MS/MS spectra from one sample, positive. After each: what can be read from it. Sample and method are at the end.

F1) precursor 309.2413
strong (>30%): 111.021 277.216 [C18H29O2+ loss of CH4O]
medium (5-30%): 67.055 [C5H7+] 69.070 [C5H9+] 71.086 [C5H11+] 79.054 [C6H7+] 81.070 [C6H9+] 83.086 [C6H11+] 93.070 [C7H9+] 95.049 [C6H7O+] 95.086 [C7H11+] 97.101 [C7H13+] 99.080 [C6H11O+] 107.086 [C8H11+] 109.102 [C8H13+] 119.086 [C9H11+ loss of C10H22O3] 121.101 [C9H13+ loss of C10H20O3] 125.096 [C8H13O+ loss of C11H20O2] 135.117 [C10H15+ loss of C9H18O3] 151.112 [C10H15O+ loss of C9H18O2] 291.195 309.240 [precursor]
Assignment: Composition C19H33O3+; not identified further. A better scan would help confirm this. Elutes at 3.6 min.

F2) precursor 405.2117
strong (>30%): 69.034 [C4H5O+] 83.049 [C5H7O+] 101.060 [C5H9O2+]
medium (5-30%): 55.055 [C4H7+] 59.050 [C3H7O+] 87.044 [C4H7O2+] 115.075 [C6H11O2+] 119.070 [C5H11O3+] 155.070 [C8H11O3+] 169.086 [C9H13O3+] 187.097 [C9H15O4+] 201.112 [C10H17O4+]
weak (<5%): 73.065 84.053 105.055 [C4H9O3+] 133.086 173.081 205.107 219.123 [C10H19O5+ loss of C9H14O4]
Assignment: Best ion formula, uncertain: C19H33O9+. Elutes at 3.6 min.

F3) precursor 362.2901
strong (>30%): 67.055 [C5H7+] 81.070 [C6H9+] 93.070 [C7H9+] 95.086 [C7H11+] 97.101 [C7H13+] 99.081 [C6H11O+] 107.086 [C8H11+] 109.101 [C8H13+] 125.096 [C8H13O+] 135.117 [C10H15+] 149.132 [C11H17+] 155.107 [C9H15O2+] 173.117 [C9H17O3+ loss of C10H23NO2] 187.133 [C10H19O3+ loss of C9H21NO2] 195.138 [C12H19O2+ loss of C7H21NO3] 203.128 [C10H19O4+ loss of C9H21NO] 277.216 [C18H29O2+ loss of CH11NO3]
medium (5-30%): 71.086 [C5H11+] 83.086 [C6H11+] 121.101 [C9H13+] 133.101 [C10H13+] 151.112 [C10H15O+]
Assignment: C19H40NO5+; most likely C19H36O5 as [M+NH4]+. No structure assigned. Elutes at 3.6 min.

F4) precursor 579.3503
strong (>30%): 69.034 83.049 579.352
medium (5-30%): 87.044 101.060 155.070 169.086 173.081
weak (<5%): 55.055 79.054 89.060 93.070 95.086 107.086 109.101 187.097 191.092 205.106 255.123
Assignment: By mass alone: 87.044 C4H7O2+, 83.049 C5H7O+, 69.034 C4H5O+. Ranked ion formulas (unconfirmed): C32H51O9+, score 0.16; C30H52NaO9+, score 0.08. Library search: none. Elutes at 3.6 min.

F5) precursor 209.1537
strong (>30%): 150.066 209.154 [precursor]
medium (5-30%): 67.055 [C5H7+ loss of C8H14O2] 79.054 [C6H7+ loss of C7H14O2] 81.070 [C6H9+ loss of C7H12O2] 84.960 93.070 [C7H9+ loss of C6H12O2] 95.086 [C7H11+ loss of C6H10O2] 107.086 [C8H11+ loss of C5H10O2] 109.101 [C8H13+ loss of C5H8O2] 121.101 [C9H13+ loss of C4H8O2] 143.997 149.060 168.077
weak (<5%): 83.086 [C6H11+ loss of C7H10O2] 87.044 [C4H7O2+ loss of C9H14] 102.970 131.085 [C10H11+ loss of C3H10O2] 149.132 [C11H17+ loss of C2H4O2] 173.132 [C13H17+ loss of 2 H2O] 191.143 [C13H19O+ loss of H2O] 193.122 [C12H17O2+ loss of CH4]
Assignment: Best ion formula, uncertain: C13H21O2+. Elutes at 3.6 min.

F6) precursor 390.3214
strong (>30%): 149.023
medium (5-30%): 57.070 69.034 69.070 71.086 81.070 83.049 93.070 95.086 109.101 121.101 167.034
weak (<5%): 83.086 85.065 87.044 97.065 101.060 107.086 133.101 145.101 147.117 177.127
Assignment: Composition C21H44NO5+; not identified further. A better scan would help confirm this. Elutes at 3.6 min.

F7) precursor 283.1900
strong (>30%): 95.086 [C7H11+ loss of C9H16O4] 226.144
medium (5-30%): 57.070 [C4H9+] 67.055 [C5H7+] 81.070 [C6H9+] 85.065 [C5H9O+ loss of C11H18O3] 89.060 93.070 [C7H9+ loss of C9H18O4] 107.086 [C8H11+ loss of C8H16O4] 109.101 [C8H13+ loss of C8H14O4] 111.080 [C7H11O+ loss of C9H16O3] 121.101 [C9H13+ loss of C7H14O4] 137.060 [C8H9O2+ loss of C8H18O2] 138.063 170.081 181.086 [C10H13O3+ loss of C6H14O] 191.143 [C13H19O+ loss of C3H8O3] 219.174 [C15H23O+ loss of CH2O2 + H2O] 227.147 233.154 [C15H21O2+ loss of CH6O2] 247.169 [C16H23O2+ loss of 2 H2O] 265.180 [C16H25O3+ loss of H2O]
Assignment: Best ion formula, uncertain: C16H27O4+. Elutes at 3.6 min.

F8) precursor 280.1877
strong (>30%): 137.060 [C8H9O2+ loss of C6H18NNaO] 249.148 267.159
medium (5-30%): 67.055 [C5H7+] 79.054 [C6H7+] 81.070 [C6H9+ loss of C8H18NNaO3] 83.086 [C6H11+ loss of C8H16NNaO3] 93.070 [C7H9+ loss of C7H18NNaO3] 95.086 [C7H11+ loss of C7H16NNaO3] 107.086 [C8H11+ loss of C6H16NNaO3] 109.065 [C7H9O+ loss of C7H18NNaO2] 109.101 [C8H13+ loss of C6H14NNaO3] 111.044 [C6H7O2+ loss of C8H20NNaO] 119.086 [C9H11+ loss of C5H16NNaO3] 121.101 [C9H13+ loss of C5H14NNaO3] 135.117 [C10H15+ loss of C4H12NNaO3] 175.148 [C13H19+ loss of CH8NNaO3] 185.133 [C14H17+ loss of H10NNaO3] 203.143 [C14H19O+ loss of H8NNaO2] 213.128 221.153 [C14H21O2+ loss of H6NNaO] 231.138
Assignment: Best ion formula, uncertain: C14H27NNaO3+. Another ion of the same compound would help confirm this. Elutes at 3.6 min.

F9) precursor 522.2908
strong (>30%): 69.034 [C4H5O+] 83.049 [C5H7O+] 223.148 [C17H19+]
medium (5-30%): 81.070 [C6H9+] 87.044 [C4H7O2+] 93.070 [C7H9+] 95.086 [C7H11+] 101.060 [C5H9O2+] 109.101 [C8H13+] 155.071 [C8H11O3+] 157.102 [C12H13+] 159.117 [C12H15+] 181.102 [C14H13+] 185.132 [C14H17+] 195.117 [C15H15+] 203.144 [C14H19O+] 209.133 [C16H17+] 211.148 [C16H19+] 224.152 235.148 [C18H19+] 253.158 [C18H21O+] 273.133 [C13H21O6+]
Assignment: C24H44NO11+; most likely C24H40O11 as [M+NH4]+. No structure assigned. Likely class: Carboxylic acids and derivatives. A better scan would help confirm this. Elutes at 3.6 min.

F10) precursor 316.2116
strong (>30%): 133.065 [C9H9O+ loss of C7H21NO4] 267.159 [C15H23O4+ loss of CH7NO]
medium (5-30%): 67.055 [C5H7+] 69.034 [C4H5O+] 69.070 [C5H9+] 81.070 [C6H9+] 83.086 [C6H11+] 93.070 [C7H9+] 95.086 [C7H11+] 97.101 [C7H13+] 105.070 [C8H9+] 107.086 [C8H11+] 109.101 [C8H13+] 121.101 [C9H13+ loss of C7H17NO5] 123.117 [C9H15+ loss of C7H15NO5] 134.068 135.117 [C10H15+ loss of C6H15NO5] 137.060 [C8H9O2+ loss of C8H21NO3] 147.117 [C11H15+ loss of C5H15NO5] 249.148 [C15H21O3+ loss of CH9NO2] 249.185 281.175 [C16H25O4+ loss of H2O + NH3]
Assignment: Best ion formula, uncertain: C16H30NO5+. Elutes at 3.6 min.

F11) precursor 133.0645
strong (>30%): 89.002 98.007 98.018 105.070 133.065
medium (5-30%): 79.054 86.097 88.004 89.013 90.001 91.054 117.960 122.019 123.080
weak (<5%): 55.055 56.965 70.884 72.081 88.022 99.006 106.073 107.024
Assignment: Mass differences fit CO to 105.070, C2H2O to 91.054. By mass alone: 105.070 C8H9+, 91.054 C7H7+, 86.097 C5H12N+, 79.054 C6H7+. Formula: undetermined. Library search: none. Elutes at 3.7 min.

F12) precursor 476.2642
strong (>30%): 119.085 [C9H11+] 133.065 [C9H9O+] 297.133 [C15H21O6+ loss of C11H17NO]
medium (5-30%): 69.034 [C4H5O+] 81.034 [C5H5O+] 81.070 [C6H9+] 89.060 93.070 [C7H9+] 95.086 [C7H11+] 107.086 [C8H11+] 109.101 [C8H13+] 121.101 [C9H13+] 133.101 [C10H13+] 134.069 135.080 [C9H11O+] 151.075 [C9H11O2+] 279.122 [C15H19O5+ loss of C11H19NO2] 447.348
weak (<5%): 83.049 [C5H7O+] 123.081 [C8H11O+] 339.837 445.915
Assignment: Composition C26H38NO7+; not identified further. A better scan would help confirm this. Elutes at 3.7 min.

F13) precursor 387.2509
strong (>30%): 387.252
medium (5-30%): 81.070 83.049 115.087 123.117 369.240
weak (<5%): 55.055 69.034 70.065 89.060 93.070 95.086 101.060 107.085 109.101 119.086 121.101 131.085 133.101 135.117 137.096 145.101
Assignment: Mass differences fit H2O to 369.240. Ranked ion formulas (unconfirmed): C20H31N6O2+, score 0.56. The first would be C20H30N6O2 as [M+H]+. Under C20H31N6O2+: peaks explained: 369.240 C20H29N6O+, 145.101 C11H13+, 137.096 C9H13O+, 135.117 C10H15+, 133.101 C10H13+, 131.085 C10H11+, 123.117 C9H15+, 121.101 C9H13+, 119.086 C9H11+, 115.087 C5H11N2O+, 109.101 C8H13+, 107.085 C8H11+, 101.060 C5H9O2+, 95.086 C7H11+, 93.070 C7H9+, 83.049 C5H7O+, 81.070 C6H9+, 70.065 C4H8N+, 69.034 C4H5O+, 55.055 C4H7+. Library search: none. Elutes at 3.7 min.

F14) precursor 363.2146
strong (>30%): 129.091 [C7H13O2+] 363.215 [precursor]
medium (5-30%): 57.070 [C4H9+] 69.070 [C5H9+] 81.070 [C6H9+] 83.049 [C5H7O+] 95.085 [C7H11+] 97.065 [C6H9O+] 101.060 [C5H9O2+] 109.101 [C8H13+] 115.075 [C6H11O2+] 121.101 [C9H13+]
weak (<5%): 67.055 [C5H7+] 83.086 [C6H11+] 93.070 [C7H9+] 107.085 [C8H11+] 119.086 [C9H11+] 133.101 [C10H13+] 135.117 [C10H15+] 147.101 [C7H15O3+] 149.024 [C8H5O3+] 229.143 [C12H21O4+ loss of C9H10O]
Assignment: Best ion formula, uncertain: C21H31O5+. A better scan would help confirm this. Elutes at 3.8 min.

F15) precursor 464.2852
strong (>30%): 83.049 [C5H7O+] 101.060 [C5H9O2+] 115.075 [C6H11O2+]
medium (5-30%): 55.055 [C4H7+] 69.034 [C4H5O+] 87.044 [C4H7O2+] 119.070 [C5H11O3+] 133.086 [C6H13O3+] 169.086 [C9H13O3+] 183.102 [C10H15O3+] 187.096 [C9H15O4+] 201.112 [C10H17O4+] 215.128 [C11H19O4+] 219.123 [C10H19O5+] 233.138 [C11H21O5+] 287.148 [C14H23O6+ loss of C8H19NO3] 319.175 [C15H27O7+ loss of C7H15NO2] 464.287 [precursor]
weak (<5%): 59.050 205.107 301.164 447.349
Assignment: [M+NH4]+ of C22H38O9; a weak lead is CCCCC(O)CC(=O)OC(CCC)CC(=O)OC(CC)CC(=O)OC(C)CC(=O)O or something close to it. Elutes at 3.8 min.

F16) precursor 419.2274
strong (>30%): 69.034 [C4H5O+] 83.049 [C5H7O+] 101.060 [C5H9O2+] 115.075 [C6H11O2+]
medium (5-30%): 55.055 [C4H7+] 59.050 [C3H7O+] 87.044 [C4H7O2+] 119.070 [C5H11O3+] 169.086 [C9H13O3+] 183.102 [C10H15O3+] 201.112 [C10H17O4+]
weak (<5%): 73.065 [C4H9O+] 84.053 105.055 133.086 [C6H13O3+] 187.097 [C9H15O4+] 215.128 219.123
Assignment: C20H35O9+; most likely C20H34O9 as [M+H]+. No structure assigned. Elutes at 3.8 min.

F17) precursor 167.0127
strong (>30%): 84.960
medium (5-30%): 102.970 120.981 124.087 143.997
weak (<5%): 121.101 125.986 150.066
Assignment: Likely calcium adduct ion: CaC5H7N2O2+. Elutes at 3.8 min.

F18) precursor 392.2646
strong (>30%): 149.023 [C8H5O3+]
medium (5-30%): 57.070 [C4H9+] 71.086 [C5H11+] 81.070 [C6H9+] 83.049 [C5H7O+] 95.085 [C7H11+] 107.085 [C8H11+] 109.101 [C8H13+] 115.076 [C6H11O2+] 150.027 167.034 [C8H7O4+]
weak (<5%): 55.055 67.055 69.070 83.086 93.070 95.049 101.060 102.092 105.070 133.101 147.116
Assignment: Best ion formula, uncertain: C19H38NO7+. Elutes at 3.8 min.

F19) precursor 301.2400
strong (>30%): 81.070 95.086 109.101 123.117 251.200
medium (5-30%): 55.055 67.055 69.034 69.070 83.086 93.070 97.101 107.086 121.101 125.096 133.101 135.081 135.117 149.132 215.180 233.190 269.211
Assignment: By mass alone: 123.117 C9H15+, 109.101 C8H13+, 97.101 C7H13+, 95.086 C7H11+, 93.070 C7H9+, 83.086 C6H11+, 81.070 C6H9+, 69.070 C5H9+, 69.034 C4H5O+, 67.055 C5H7+, 55.055 C4H7+. Formula: undetermined. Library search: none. Elutes at 3.8 min.

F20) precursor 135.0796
strong (>30%): 107.086 [C8H11+ loss of CO]
medium (5-30%): 91.054 [C7H7+ loss of C2H4O] 105.070 [C8H9+ loss of CH2O] 108.089 109.065 [C7H9O+ loss of C2H2] 135.081 [precursor]
weak (<5%): 79.055 [C6H7+ loss of C3H4O] 119.060
Assignment: C9H11O+; most likely C9H10O as [M+H]+. No structure assigned. Likely class: Benzene and substituted derivatives. Elutes at 3.9 min.
Ranked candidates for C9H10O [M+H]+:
  3,4-Dimethylbenzaldehyde, Cc1ccc(C=O)cc1C (15%)
  2,4-Dimethylbenzaldehyde, Cc1ccc(C=O)c(C)c1 (7%)
  3,5-Dimethylbenzaldehyde, Cc1cc(C)cc(C=O)c1 (4%)
  something else (74%)

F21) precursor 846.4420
strong (>30%): 119.086 [C9H11+]
medium (5-30%): 135.080 [C9H11O+] 415.212 [C24H31O6+]
weak (<5%): 69.034 107.086 [C8H11+] 120.089 129.055 147.065 281.138 [C15H21O5+]
Assignment: Best ion formula, uncertain: C48H64NO12+. Another ion of the same compound would help confirm this. Elutes at 3.9 min.

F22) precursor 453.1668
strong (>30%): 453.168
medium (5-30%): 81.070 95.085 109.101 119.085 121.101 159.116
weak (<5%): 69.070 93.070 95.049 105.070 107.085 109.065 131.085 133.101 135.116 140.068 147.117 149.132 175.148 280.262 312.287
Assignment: Ranked ion formulas (unconfirmed): C22H30O8P+, score 0.70; C24H25N2O7+, score 0.14. The first would be C22H29O8P as [M+H]+. Under C22H30O8P+: peaks explained: 175.148 C13H19+, 159.116 C12H15+, 149.132 C11H17+, 147.117 C11H15+, 135.116 C10H15+, 133.101 C10H13+, 131.085 C10H11+, 121.101 C9H13+, 119.085 C9H11+, 109.101 C8H13+, 109.065 C7H9O+, 107.085 C8H11+, 105.070 C8H9+, 95.085 C7H11+, 95.049 C6H7O+, 93.070 C7H9+, 81.070 C6H9+, 69.070 C5H9+. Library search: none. Elutes at 3.9 min.

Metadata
Source given for the study: environmental samples
Acquired on: Q Exactive
Preparation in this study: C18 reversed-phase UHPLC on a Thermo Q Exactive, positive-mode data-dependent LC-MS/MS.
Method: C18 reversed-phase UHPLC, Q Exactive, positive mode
Study: EMP 500 Metabolomics
Keywords: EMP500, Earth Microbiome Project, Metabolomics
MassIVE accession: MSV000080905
